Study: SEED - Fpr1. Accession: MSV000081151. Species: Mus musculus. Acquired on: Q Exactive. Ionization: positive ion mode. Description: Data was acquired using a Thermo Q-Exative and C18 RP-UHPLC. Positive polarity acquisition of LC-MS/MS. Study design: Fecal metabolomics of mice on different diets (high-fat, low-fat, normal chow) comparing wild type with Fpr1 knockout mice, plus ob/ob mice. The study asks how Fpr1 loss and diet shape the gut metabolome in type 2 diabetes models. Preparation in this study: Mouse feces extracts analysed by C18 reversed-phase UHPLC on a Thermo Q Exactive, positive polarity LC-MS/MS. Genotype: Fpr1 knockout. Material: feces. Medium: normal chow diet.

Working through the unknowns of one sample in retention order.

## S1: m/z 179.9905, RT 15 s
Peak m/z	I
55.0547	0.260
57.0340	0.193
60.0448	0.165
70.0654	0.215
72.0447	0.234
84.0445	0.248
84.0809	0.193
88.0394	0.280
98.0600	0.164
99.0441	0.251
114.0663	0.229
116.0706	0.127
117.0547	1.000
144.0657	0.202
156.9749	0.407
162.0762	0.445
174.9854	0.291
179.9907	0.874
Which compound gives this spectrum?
No annotation.

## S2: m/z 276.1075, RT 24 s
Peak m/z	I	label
70.0654	0.253	C4H8N+
84.0445	0.128	C4H6NO+
84.0809	0.100	C5H10N+
86.0966	0.073	C5H12N+
96.0444	0.068	C5H6NO+
98.0600	0.080	C5H8NO+
112.0757	0.282	C6H10NO+
126.0550	0.321	C6H8NO2+
138.0550	1.000	C7H8NO2+
144.0656	0.233	C6H10NO3+
159.0278	0.085
168.0655	0.187	C8H10NO3+
176.0819	0.135
186.0761	0.099	C8H12NO4+ (C3H6O3 lost)
197.0918	0.053
230.1385	0.077
232.0717	0.098
276.1066	0.065	C11H18NO7+ precursor
What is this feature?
Composition C11H18NO7+; not identified further. Confidence 0.97.
Chance of each structure: N-Acetylmuramic Acid, CC(=O)NC1C(O)OC(CO)C(O)C1OC(C)C(=O)O as [M+H-H2O]+, p=0.33 | CC(O)=NC1C2OCC(O2)C(O)C1OC(C)C(=O)O as [M+H]+, p=0.26 | C=CC(=O)N(C(C)=O)C1C(O)OC(CO)C(O)C1O as [M+H]+, p=0.21 | not listed, p=0.20

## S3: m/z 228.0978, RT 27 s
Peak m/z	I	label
70.0291	1.000	C3H4NO+
70.0654	0.076	C4H8N+
74.0715	0.047
84.0809	0.100	C5H10N+
90.0549	0.046	C3H8NO2+
97.0649	0.071	C6H9O+
112.0394	0.751	C5H6NO2+
113.0712	0.029
113.9638	0.032
114.0665	0.023
124.0394	0.025
132.0769	0.242	C4H10N3O2+ (C5H4O2 lost)
139.0499	0.069	C6H7N2O2+ (C3H7NO2 lost)
141.0659	0.205	C6H9N2O2+ (C3H5NO2 lost)
163.9408	0.032
167.0826	0.030
209.0930	0.026
211.1078	0.042
What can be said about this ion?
Ion formula probably C9H14N3O4+. Confidence 0.54.
